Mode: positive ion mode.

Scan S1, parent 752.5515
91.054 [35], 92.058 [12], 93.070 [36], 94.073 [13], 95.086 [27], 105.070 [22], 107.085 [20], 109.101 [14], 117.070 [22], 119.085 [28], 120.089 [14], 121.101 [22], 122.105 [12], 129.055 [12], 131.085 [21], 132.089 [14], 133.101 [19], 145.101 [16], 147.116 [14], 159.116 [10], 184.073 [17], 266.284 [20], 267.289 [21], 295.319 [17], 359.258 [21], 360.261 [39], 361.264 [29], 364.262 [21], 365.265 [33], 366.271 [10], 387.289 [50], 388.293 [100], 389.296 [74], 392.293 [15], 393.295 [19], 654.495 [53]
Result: Small ions: 159.116 C12H15+, 147.116 C11H15+, 145.101 C11H13+, 133.101 C10H13+, 131.085 C10H11+, 129.055 C6H9O3+, 121.101 C9H13+, 119.085 C9H11+, 117.070 C9H9+, 109.101 C8H13+, 107.085 C8H11+, 105.070 C8H9+, 95.086 C7H11+, 93.070 C7H9+, 91.054 C7H7+. RT = 55.1 min

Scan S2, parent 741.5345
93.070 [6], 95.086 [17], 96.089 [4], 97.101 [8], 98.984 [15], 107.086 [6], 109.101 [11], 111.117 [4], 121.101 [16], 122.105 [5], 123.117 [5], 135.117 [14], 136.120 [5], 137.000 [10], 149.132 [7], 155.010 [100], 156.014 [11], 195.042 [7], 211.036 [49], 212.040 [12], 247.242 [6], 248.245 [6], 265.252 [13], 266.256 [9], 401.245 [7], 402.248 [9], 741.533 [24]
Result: Small ions: 149.132 C11H17+, 135.117 C10H15+, 121.101 C9H13+, 109.101 C8H13+, 107.086 C8H11+, 97.101 C7H13+, 95.086 C7H11+, 93.070 C7H9+. RT = 45.9 min

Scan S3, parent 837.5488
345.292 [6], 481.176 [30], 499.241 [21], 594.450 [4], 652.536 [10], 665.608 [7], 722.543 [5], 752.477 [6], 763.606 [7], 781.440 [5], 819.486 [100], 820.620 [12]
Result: Ion formula probably C43H82O13P+. Another ion of the same compound would help confirm this. Much of the strong signal is not assigned to this ion. RT = 45.8 min

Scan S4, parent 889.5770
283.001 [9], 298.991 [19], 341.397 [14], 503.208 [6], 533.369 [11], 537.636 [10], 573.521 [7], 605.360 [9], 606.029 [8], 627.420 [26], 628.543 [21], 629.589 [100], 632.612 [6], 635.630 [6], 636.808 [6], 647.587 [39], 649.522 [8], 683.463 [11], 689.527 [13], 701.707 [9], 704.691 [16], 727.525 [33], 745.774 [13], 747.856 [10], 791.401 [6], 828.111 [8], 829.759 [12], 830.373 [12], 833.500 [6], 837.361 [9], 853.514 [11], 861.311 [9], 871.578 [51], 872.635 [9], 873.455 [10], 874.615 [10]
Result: Ion formula probably C47H84O13P+. What was isolated is the M+2 isotope of that ion. RT = 47.8 min

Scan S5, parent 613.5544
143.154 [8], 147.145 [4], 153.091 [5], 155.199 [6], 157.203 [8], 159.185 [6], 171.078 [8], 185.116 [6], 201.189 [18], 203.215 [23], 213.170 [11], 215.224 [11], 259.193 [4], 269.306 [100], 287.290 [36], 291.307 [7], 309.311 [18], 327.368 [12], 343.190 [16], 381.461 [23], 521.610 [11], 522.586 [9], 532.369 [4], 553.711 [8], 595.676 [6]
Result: Small ions: 159.185 C9H23N2+, 143.154 C8H19N2+. RT = 49.6 min

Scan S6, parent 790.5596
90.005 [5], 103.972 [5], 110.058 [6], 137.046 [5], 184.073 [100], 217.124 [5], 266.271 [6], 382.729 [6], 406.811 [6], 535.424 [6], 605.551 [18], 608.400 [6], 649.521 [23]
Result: Ion formula probably C42H81NO10P+. Class: Glycerophospholipids. RT = 51.7 min.
Peak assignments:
m/z 184.073 C5H15NO4P+
m/z 605.551 C39H73O4+
m/z 649.521 C39H72NO4P+•

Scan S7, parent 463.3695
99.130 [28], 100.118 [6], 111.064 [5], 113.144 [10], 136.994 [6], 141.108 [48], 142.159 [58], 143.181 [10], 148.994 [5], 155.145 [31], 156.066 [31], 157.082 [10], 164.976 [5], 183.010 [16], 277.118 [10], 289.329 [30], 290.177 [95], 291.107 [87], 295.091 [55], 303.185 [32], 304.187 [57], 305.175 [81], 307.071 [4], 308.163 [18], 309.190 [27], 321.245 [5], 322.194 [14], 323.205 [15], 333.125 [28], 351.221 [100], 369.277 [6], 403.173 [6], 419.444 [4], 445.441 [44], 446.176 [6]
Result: Small ions: 156.066 C7H10NO3+, 142.159 C9H20N+. RT = 45.8 min

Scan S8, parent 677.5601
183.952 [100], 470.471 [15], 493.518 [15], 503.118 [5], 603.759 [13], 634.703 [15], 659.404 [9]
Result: Likely inorganic or metal-containing ion. RT = 45.3 min

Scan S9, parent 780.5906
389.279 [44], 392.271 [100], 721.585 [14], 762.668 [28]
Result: A weak lead: PE 40:3, C45H84NO8P, [M+H-H2O]+. A better scan would help confirm this. RT = 59.2 min

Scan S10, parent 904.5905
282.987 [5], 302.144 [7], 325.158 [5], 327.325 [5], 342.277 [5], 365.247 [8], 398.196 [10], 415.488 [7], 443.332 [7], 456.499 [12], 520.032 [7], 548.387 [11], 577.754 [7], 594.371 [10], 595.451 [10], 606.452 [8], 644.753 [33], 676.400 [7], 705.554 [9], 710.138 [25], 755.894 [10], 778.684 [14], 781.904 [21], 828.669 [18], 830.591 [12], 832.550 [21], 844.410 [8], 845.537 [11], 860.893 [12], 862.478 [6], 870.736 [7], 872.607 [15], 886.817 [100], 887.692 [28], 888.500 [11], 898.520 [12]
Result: Ion formula probably C47H87NO13P+. RT = 46.6 min

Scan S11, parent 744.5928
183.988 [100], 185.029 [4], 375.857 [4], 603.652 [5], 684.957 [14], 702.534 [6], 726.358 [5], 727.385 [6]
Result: Candidate ion formulas, none certain: C42H83NO7P+ (37% of fragment height). RT = 59.7 min

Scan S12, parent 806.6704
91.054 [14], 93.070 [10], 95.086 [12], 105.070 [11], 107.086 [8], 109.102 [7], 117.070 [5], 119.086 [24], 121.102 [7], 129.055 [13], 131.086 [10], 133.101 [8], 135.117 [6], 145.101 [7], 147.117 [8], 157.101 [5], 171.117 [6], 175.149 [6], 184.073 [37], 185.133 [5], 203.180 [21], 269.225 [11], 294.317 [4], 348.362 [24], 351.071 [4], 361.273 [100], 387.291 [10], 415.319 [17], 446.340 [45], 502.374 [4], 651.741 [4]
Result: Small ions: 171.117 C13H15+, 147.117 C11H15+, 145.101 C11H13+, 135.117 C10H15+, 133.101 C10H13+, 131.086 C10H11+, 129.055 C6H9O3+, 121.102 C9H13+, 119.086 C9H11+, 117.070 C9H9+, 109.102 C8H13+, 107.086 C8H11+, 105.070 C8H9+, 95.086 C7H11+, 93.070 C7H9+, 91.054 C7H7+. RT = 59.9 min

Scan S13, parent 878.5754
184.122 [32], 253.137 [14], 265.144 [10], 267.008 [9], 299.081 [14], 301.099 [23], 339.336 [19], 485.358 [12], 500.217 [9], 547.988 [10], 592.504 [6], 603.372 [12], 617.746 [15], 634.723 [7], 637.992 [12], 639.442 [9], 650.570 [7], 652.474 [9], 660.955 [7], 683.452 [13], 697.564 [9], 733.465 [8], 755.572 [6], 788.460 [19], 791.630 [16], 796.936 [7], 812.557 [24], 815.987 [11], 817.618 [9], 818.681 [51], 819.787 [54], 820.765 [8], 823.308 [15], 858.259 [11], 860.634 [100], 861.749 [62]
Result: Ion formula probably C45H85NO13P+. Another ion of the same compound would help confirm this. Much of the strong signal is not assigned to this ion. RT = 45.2 min

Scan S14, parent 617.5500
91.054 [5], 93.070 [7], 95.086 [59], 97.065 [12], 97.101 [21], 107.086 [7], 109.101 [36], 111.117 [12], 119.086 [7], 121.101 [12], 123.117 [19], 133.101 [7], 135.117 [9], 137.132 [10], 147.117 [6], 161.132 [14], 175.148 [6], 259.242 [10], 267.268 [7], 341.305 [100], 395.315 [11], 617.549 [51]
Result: Ion formula probably C40H73O4+. RT = 50.3 min.
Peak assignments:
m/z 91.054 C7H7+
m/z 93.070 C7H9+
m/z 95.086 C7H11+
m/z 97.065 C6H9O+
m/z 97.101 C7H13+
m/z 107.086 C8H11+
m/z 109.101 C8H13+
m/z 111.117 C8H15+
m/z 119.086 C9H11+
m/z 121.101 C9H13+
m/z 123.117 C9H15+
m/z 133.101 C10H13+
m/z 135.117 C10H15+
m/z 137.132 C10H17+
m/z 147.117 C11H15+
m/z 161.132 C12H17+
m/z 175.148 C13H19+
m/z 259.242 C19H31+
m/z 267.268 C18H35O+
m/z 341.305 C21H41O3+
m/z 395.315 C24H43O4+
m/z 617.549 precursor

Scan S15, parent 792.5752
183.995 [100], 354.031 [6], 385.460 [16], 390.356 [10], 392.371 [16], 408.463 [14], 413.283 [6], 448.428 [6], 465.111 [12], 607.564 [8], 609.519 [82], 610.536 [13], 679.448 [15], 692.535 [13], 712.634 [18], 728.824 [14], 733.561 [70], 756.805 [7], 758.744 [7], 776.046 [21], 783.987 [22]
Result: Probably PS 36:0, C42H82NO10P, as [M+H]+. RT = 45.8 min.
Peak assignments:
m/z 390.356 C22H48NO4+
m/z 607.564 C39H75O4+

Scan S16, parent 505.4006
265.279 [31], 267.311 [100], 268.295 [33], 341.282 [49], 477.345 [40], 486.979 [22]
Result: Ion formula probably C30H53N2O4+. A better scan would help confirm this. RT = 50.1 min

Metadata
Species: Homo sapiens
MS platform: LTQ Orbitrap Velos
Study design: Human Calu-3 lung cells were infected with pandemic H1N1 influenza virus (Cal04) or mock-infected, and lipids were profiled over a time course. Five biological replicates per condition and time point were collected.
Sample metadata: method: lipidomics LC-MS/MS, positive mode, C18 column, LTQ Orbitrap Velos; material: cultured lung cells, lipid extract; extract: MPLEx chloroform/methanol, organic phase (lipids); strain: Calu-3; treatment: mock infection; time: 36 h
Project: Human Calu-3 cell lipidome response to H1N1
Tags: omics, lipidomics, H7N9
Accession: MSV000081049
